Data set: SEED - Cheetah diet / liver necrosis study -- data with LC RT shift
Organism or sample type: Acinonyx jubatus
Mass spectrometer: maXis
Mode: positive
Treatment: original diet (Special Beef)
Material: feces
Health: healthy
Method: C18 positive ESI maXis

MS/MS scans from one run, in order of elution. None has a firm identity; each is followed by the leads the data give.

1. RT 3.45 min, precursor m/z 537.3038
116.072 205, 127.087 202 (C6H11N2O+), 155.082 1000 (C7H11N2O2+), 160.042 266
173.092 439 (C7H13N2O3+), 183.150 823 (C10H19N2O+), 211.146 200, 240.173 159
252.135 199 (C12H18N3O3+), 337.224 516, 365.220 286, 383.228 197 (C18H31N4O5+)
422.240 296 (C20H32N5O5+), 537.304 441 (C25H41N6O7+ (precursor))
Result: [M+H]+ of C25H40N6O7; a weak lead is CCC(C)C(NC(=O)C1CCCN1C(=O)CNC(=O)C1CCCN1)C(=O)NCC(=O)N1CCCC1C(=O)O or something close to it.
Ranked candidates for C25H40N6O7 [M+H]+: 29% CCC(C)C(NC(=O)C1CCCN1C(=O)CNC(=O)C1CCCN1)C(=O)NCC(=O)N1CCCC1C(=O)O | 7% CC(C)CC(NC(=O)C1CCCN1C(=O)CNC(=O)C1CCCN1)C(=O)NCC(=O)N1CCCC1C(=O)O (in silico) | 64% something else

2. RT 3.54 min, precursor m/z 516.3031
86.097 172 (C5H12N+), 95.088 233, 116.069 165, 119.086 145 (C9H11+)
123.080 333 (C8H11O+), 135.116 179 (C10H15+), 149.097 488 (C10H13O+), 161.133 192 (C12H17+)
165.128 202 (C11H17O+), 173.092 163 (C7H13N2O3+), 185.169 122, 189.129 343
207.138 1000 (C13H19O2+), 215.139 125 (C10H19N2O3+)
Result: Ion C23H42N5O8+, likely [M+H]+ of C23H41N5O8; structure open. This scan alone may not settle the call.

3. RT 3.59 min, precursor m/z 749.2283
122.061 289 (C7H8NO+), 160.043 232 (C6H10NO2S+), 174.058 181 (C7H12NO2S+), 189.069 474
191.084 313 (C7H15N2O2S+), 311.103 996, 312.106 213, 323.108 1000
324.112 202, 338.116 219, 339.097 413, 349.085 469
366.111 273, 529.177 330
Result: Ion C32H41N6O11S2+, likely [M+H]+ of C32H40N6O11S2; structure open.
Ranked candidates for C32H40N6O11S2 [M+H]+: 35% CC1(C)SC(C(NC(=O)C(NC(=O)C(NC(=O)C(N)c2ccc(O)cc2)C2NC(C(=O)O)C(C)(C)S2)c2ccc(O)cc2)C(=O)O)NC1C(=O)O | 6% CC1(C)SC(CNC(=O)C(NC(=O)C(NC(=O)C(NC(=O)O)c2ccc(O)cc2)C2NC(C(=O)O)C(C)(C)S2)c2ccc(O)cc2)NC1C(=O)O (in silico) | 3% CC1(C)SC(CN(C(=O)O)C(=O)C(NC(=O)C(NC(=O)C(N)c2ccc(O)cc2)C2NC(C(=O)O)C(C)(C)S2)c2ccc(O)cc2)NC1C(=O)O (in silico) | 56% something else

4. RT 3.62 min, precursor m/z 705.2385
122.060 270 (C7H8NO+), 160.043 235 (C6H10NO2S+), 174.060 164, 189.070 402
191.084 220, 217.062 172 (C6H11N5O2S+•), 311.104 839, 312.108 186
323.106 1000, 338.115 195, 339.100 250, 349.087 374
366.111 227, 529.174 270
Result: [M+H]+ of C31H40N6O9S2; a weak lead is CC1(C)SC(CNC(=O)C(NC(=O)C(NC(=O)C(N)c2ccc(O)cc2)C2NC(C(=O)O)C(C)(C)S2)c2ccc(O)cc2)NC1C(=O)O or something close to it.
Ranked candidates for C31H40N6O9S2 [M+H]+: 39% CC1(C)SC(CNC(=O)C(NC(=O)C(NC(=O)C(N)c2ccc(O)cc2)C2NC(C(=O)O)C(C)(C)S2)c2ccc(O)cc2)NC1C(=O)O | 61% something else

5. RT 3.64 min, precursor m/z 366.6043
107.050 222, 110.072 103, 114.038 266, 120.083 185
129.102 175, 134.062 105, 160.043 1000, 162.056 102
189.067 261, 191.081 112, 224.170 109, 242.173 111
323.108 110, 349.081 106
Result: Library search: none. No formula scored well. By mass alone: 107.050 C7H7O+.

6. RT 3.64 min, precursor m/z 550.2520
70.065 113 (C4H8N+), 86.098 147 (C5H12N+), 116.071 108 (C5H10NO2+), 129.103 106 (C6H13N2O+)
136.076 1000 (C8H10NO+), 137.081 117, 171.076 109 (C7H11N2O3+), 177.054 176 (C10H9O3+)
189.087 154 (C7H13N2O4+), 197.130 139, 223.108 290 (C11H15N2O3+), 239.100 108
255.068 347, 349.083 143
Result: Ion C25H36N5O9+, likely [M+H]+ of C25H35N5O9; structure open.

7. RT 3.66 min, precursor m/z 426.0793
120.081 242 (C8H10N+), 136.076 229 (C8H10NO+), 150.092 412 (C9H12NO+), 151.099 397 (C9H13NO+•)
152.104 53, 165.066 468 (C8H9N2O2+), 166.070 55, 168.103 83 (C9H14NO2+)
182.064 1000 (C9H12NOS+), 183.067 101, 298.118 51 (C16H16N3O3+), 313.142 172 (C17H19N3O3+•)
346.121 646 (C17H20N3O3S+), 347.124 117
Result: Ion C17H20N3O6S2+, likely [M+H]+ of C17H19N3O6S2; structure open.

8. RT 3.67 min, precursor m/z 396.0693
107.050 86 (C7H7O+), 114.038 92 (C5H8NS+), 120.081 303 (C8H10N+), 135.056 148 (C7H7N2O+)
136.077 285 (C8H10NO+), 150.092 256 (C9H12NO+), 151.099 112 (C9H13NO+•), 160.043 94 (C6H10NO2S+)
182.064 1000 (C9H12NOS+), 189.068 69, 217.059 63, 283.134 118
316.109 396, 349.086 151 (C16H17N2O5S+)
Result: Ion C16H18N3O5S2+, likely [M+H]+ of C16H17N3O5S2; structure open.
Ranked candidates for C16H17N3O5S2 [M+H]+: 22% COc1c(C)cnc(CSc2nc3ccc(OS(=O)(=O)O)cc3[nH]2)c1C (in silico) | 78% something else

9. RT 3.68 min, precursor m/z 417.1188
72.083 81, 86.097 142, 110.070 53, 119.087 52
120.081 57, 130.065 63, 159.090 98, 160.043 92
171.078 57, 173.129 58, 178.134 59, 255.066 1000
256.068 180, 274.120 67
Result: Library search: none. No formula scored well. Neutral losses: C6H10O5 to 255.066. By mass alone: 130.065 C9H8N+, 120.081 C8H10N+.

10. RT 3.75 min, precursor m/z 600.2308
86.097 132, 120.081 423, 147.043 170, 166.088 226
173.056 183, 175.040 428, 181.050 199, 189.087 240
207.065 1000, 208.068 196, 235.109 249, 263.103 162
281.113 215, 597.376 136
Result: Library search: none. No formula scored well. By mass alone: 173.056 C6H9N2O4+, 120.081 C8H10N+, 86.097 C5H12N+.

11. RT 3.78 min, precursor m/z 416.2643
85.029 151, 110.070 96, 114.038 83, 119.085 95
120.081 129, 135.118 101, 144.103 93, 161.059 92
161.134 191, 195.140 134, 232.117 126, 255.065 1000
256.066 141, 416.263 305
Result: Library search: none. No formula scored well. By mass alone: 135.118 C10H15+, 120.081 C8H10N+, 119.085 C9H11+.

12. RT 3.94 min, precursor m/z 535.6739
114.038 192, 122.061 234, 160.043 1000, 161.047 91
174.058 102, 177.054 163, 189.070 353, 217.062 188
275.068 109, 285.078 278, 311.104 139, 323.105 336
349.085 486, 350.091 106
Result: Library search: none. No formula scored well. By mass alone: 122.061 C7H8NO+.

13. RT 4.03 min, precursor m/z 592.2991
70.068 141, 86.096 226 (C5H12N+), 120.080 120 (C8H10N+), 160.044 90
173.092 94 (C7H13N2O3+), 177.056 191 (C10H9O3+), 187.107 98, 199.109 104 (C9H15N2O3+)
217.119 1000 (C9H17N2O4+), 218.123 184, 235.108 516 (C12H15N2O3+), 236.116 121 (C12H16N2O3+•)
263.103 229 (C13H15N2O4+), 285.074 155 (C14H11N3O4+•)
Result: Ion C28H42N5O9+, likely [M+H]+ of C28H41N5O9; structure open.
Ranked candidates for C28H41N5O9 [M+H]+: 7% CC(C)CC(NC(=O)C(Cc1ccccc1)NC(=O)C(N)CC(=O)O)C(=O)N1CCCC1C(=O)NC(C(=O)O)C(C)O (in silico) | 6% CCC(C)C(NC(=O)C(Cc1ccccc1)NC(=O)C(N)CC(=O)O)C(=O)N1CCCC1C(=O)NC(C(=O)O)C(C)O (in silico) | 87% something else

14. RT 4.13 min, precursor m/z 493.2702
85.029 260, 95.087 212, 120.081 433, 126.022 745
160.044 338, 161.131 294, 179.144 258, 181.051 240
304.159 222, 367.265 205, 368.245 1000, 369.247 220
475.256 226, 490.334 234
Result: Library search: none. No formula scored well. By mass alone: 120.081 C8H10N+, 85.029 C4H5O2+.

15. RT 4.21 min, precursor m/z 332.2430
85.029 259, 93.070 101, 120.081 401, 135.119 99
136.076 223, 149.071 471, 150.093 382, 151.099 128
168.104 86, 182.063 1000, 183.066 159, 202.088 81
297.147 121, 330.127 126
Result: Ion formula C17H34NO5+; adduct and structure open. This scan alone may not settle the call. Some main peaks are unassigned, so the spectrum may be mixed.

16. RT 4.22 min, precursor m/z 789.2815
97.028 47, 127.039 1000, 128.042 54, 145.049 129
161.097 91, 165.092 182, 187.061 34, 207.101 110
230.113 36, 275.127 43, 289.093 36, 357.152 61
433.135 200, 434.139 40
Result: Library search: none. No formula scored well. By mass alone: 165.092 C10H13O2+, 127.039 C6H7O3+.

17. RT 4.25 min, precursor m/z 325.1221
86.007 116 (C3H4NS+), 86.098 77, 100.040 106 (C4H6NO2+), 107.049 289 (C7H7O+ (*COc1ccccc1))
113.031 99, 128.052 1000 (C6H10NS+), 131.086 82 (C10H11+), 136.075 123 (C8H10NO+)
146.064 59 (C6H12NOS+), 151.082 93, 152.072 69, 174.059 424 (C7H12NO2S+ (*CC1NC(C(=O)O)C(C)(C)S1))
193.098 248 (C10H13N2O2+), 279.115 266
Result: Likely CC1(C)SC(CNC(=O)COc2ccccc2)NC1C(=O)O (C15H20N2O4S, [M+H]+).
Ranked candidates for C15H20N2O4S [M+H]+: 74% CC1(C)SC(CNC(=O)COc2ccccc2)NC1C(=O)O | 26% something else

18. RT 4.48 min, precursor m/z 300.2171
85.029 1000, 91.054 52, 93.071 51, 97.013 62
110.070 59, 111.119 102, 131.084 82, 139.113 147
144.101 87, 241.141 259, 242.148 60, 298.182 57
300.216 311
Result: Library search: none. Tentative formulas, best first: C16H30NO4+ 0.22. By mass alone: 93.071 C7H9+, 91.054 C7H7+, 85.029 C4H5O2+.

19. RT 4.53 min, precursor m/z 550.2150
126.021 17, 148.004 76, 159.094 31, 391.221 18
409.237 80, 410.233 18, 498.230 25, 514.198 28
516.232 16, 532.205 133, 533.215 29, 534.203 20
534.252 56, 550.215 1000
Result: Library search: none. No formula scored well. Neutral losses: H2O to 532.205.

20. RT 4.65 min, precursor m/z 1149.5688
127.039 166 (C6H7O3+), 141.018 146 (C6H5O4+), 145.050 212 (C6H9O4+), 169.051 169
187.061 466 (C8H11O5+), 205.071 1000 (C8H13O6+), 247.080 189, 319.098 122 (C20H15O4+)
337.113 130 (C13H21O10+), 421.350 406, 422.354 129, 439.356 479 (C30H47O2+)
440.356 144, 457.371 214
Result: [M+H]+ of C55H88O25; a weak lead is CC(=O)OC1C(OC2OC(C)C(O)C(O)C2O)C(C)(C)CC2C3=CCC4C5(C)CCC(OC6OC(C(=O)O)C(O)C(OC7OC(CO)C(O)C7O)C6OC6OC(CO)C(O)C(O)C6O)C(C)(C)C5CCC4(C)C3(C)CC(O)C21CO or something close to it.

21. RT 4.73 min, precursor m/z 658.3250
126.022 154 (C2H8NO3S+), 208.064 63 (C7H14NO4S+), 317.228 81 (C24H29+), 335.238 413 (C24H31O+)
336.242 119, 353.248 611 (C24H33O2+), 354.250 163, 371.259 51 (C24H35O3+)
460.252 303 (C26H38NO4S+), 461.253 107, 478.262 1000 (C26H40NO5S+), 479.265 314
480.264 88, 496.272 115 (C26H42NO6S+)
Result: Ion C32H52NO11S+, likely [M+H]+ of C32H51NO11S; structure open.
Ranked candidates for C32H51NO11S [M+H]+: 15% CC(CCC(=O)NCCS(=O)(=O)O)C1CCC2C3C(OC4OC(CO)C(O)C(O)C4O)CC4=CC(=O)CCC4(C)C3CCC12C (in silico) | 85% something else

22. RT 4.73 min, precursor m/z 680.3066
109.029 370 (C6H5O2+), 127.039 359 (C6H7O3+), 141.018 128 (C6H5O4+), 148.004 521 (C2H7NNaO3S+)
169.050 160 (C8H9O4+), 187.060 323 (C8H11O5+), 421.347 175, 439.357 250
457.368 184, 500.246 307 (C26H39NNaO5S+), 518.254 1000 (C26H41NNaO6S+), 519.257 308
555.294 155, 680.305 153 (C32H51NNaO11S+ (precursor))
Result: Best ion formula, uncertain: C32H51NNaO11S+.

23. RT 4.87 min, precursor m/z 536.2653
126.022 219 (C2H8NO3S+), 148.004 1000 (C2H7NNaO3S+), 249.184 148 (C16H25O2+), 337.253 393
395.255 310 (C24H36NaO3+), 410.291 326 (C23H40NO5+), 411.252 232 (C24H36NaO4+), 413.267 412 (C24H38NaO4+)
462.267 794, 463.271 387, 484.250 621, 485.253 174
502.259 384, 520.269 259
Result: [M+Na]+ of C26H43NO7S; a weak lead is CC(CCC(=O)NCCS(=O)(=O)O)C1CCC2C3C(O)CC4CC(O)CCC4(C)C3CC(=O)C12C or something close to it.

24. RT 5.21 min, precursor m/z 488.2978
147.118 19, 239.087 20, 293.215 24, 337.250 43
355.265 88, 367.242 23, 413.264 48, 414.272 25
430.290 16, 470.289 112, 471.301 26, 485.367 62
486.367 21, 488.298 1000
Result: Ion formula C26H43NNaO6+; adduct and structure open.

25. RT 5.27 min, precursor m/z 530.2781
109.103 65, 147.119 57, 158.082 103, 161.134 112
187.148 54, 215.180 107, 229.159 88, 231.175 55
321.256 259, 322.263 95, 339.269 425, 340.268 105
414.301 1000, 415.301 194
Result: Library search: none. No formula scored well. By mass alone: 158.082 C7H12NO3+.

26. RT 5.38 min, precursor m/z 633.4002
149.132 68 (C11H17+), 163.148 87 (C12H19+), 189.164 264 (C14H21+), 191.180 1000 (C14H23+)
192.183 135, 203.180 715 (C15H23+), 204.183 114, 205.194 125
217.198 83, 235.171 81 (C15H23O2+), 249.184 272, 250.189 62
439.358 331 (C30H47O2+), 440.360 145
Result: [M+H]+ of C36H56O9; probably Calenduloside E, CC1(C)CCC2(C(=O)O)CCC3(C)C(=CCC4C5(C)CCC(OC6OC(C(=O)O)C(O)C(O)C6O)C(C)(C)C5CCC43C)C2C1 or a near isomer. Likely class: Prenol lipids.
Ranked candidates for C36H56O9 [M+H]+: 79% Calenduloside E, CC1(C)CCC2(C(=O)O)CCC3(C)C(=CCC4C5(C)CCC(OC6OC(C(=O)O)C(O)C(O)C6O)C(C)(C)C5CCC43C)C2C1 | 4% CC1CCC2(C(=O)O)CCC3(C)C(=CCC4C5(C)CCC(OC(=O)C(O)C(O)C(O)C(O)C=O)C(C)(C)C5CCC43C)C2C1C | 17% something else

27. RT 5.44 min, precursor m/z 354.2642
79.057 82, 85.029 1000 (C4H5O2+), 95.086 238 (C7H11+), 103.038 86
107.084 124, 109.102 213 (C8H13+), 123.082 127, 123.116 72 (C9H15+)
144.102 167 (C7H14NO2+), 149.131 309, 151.148 332 (C11H19+), 193.158 111
295.187 69, 354.265 325 (C20H36NO4+ (precursor))
Result: Ion formula C20H36NO4+; adduct and structure open. This scan alone may not settle the call.

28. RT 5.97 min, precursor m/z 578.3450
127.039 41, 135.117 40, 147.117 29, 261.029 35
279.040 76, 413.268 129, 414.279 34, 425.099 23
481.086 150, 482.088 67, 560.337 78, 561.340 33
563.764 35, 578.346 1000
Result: Best ion formula, uncertain: C33H49NNaO6+.

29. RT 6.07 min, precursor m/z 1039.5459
127.039 99 (C6H7O3+), 141.020 88, 145.050 242 (C6H9O4+), 189.163 69 (C14H21+)
201.165 61 (C15H21+), 217.195 158 (C16H25+), 365.321 69 (C27H41+), 405.352 265 (C30H45+)
406.355 84, 423.363 1000 (C30H47O+), 424.367 316, 567.404 132
581.386 85 (C36H53O6+), 599.392 101
Result: [M+H]+ of C53H82O20; probably 3-Rha(1-2)Ara(1-2)GluA-22-DDMP Soyasaponenol B (NMR), CC1=C(O)C(=O)CC(OC2CC(C)(C)CC3C4=CCC5C6(C)CCC(OC7OC(C(=O)O)C(O)C(O)C7OC7OCC(O)C(O)C7OC7OC(C)C(O)C(O)C7O)C(C)(CO)C6CCC5(C)C4(C)CCC23C)O1 or a near isomer.
Ranked candidates for C53H82O20 [M+H]+: 79% 3-Rha(1-2)Ara(1-2)GluA-22-DDMP Soyasaponenol B (NMR), CC1=C(O)C(=O)CC(OC2CC(C)(C)CC3C4=CCC5C6(C)CCC(OC7OC(C(=O)O)C(O)C(O)C7OC7OCC(O)C(O)C7OC7OC(C)C(O)C(O)C7O)C(C)(CO)C6CCC5(C)C4(C)CCC23C)O1 | 21% something else
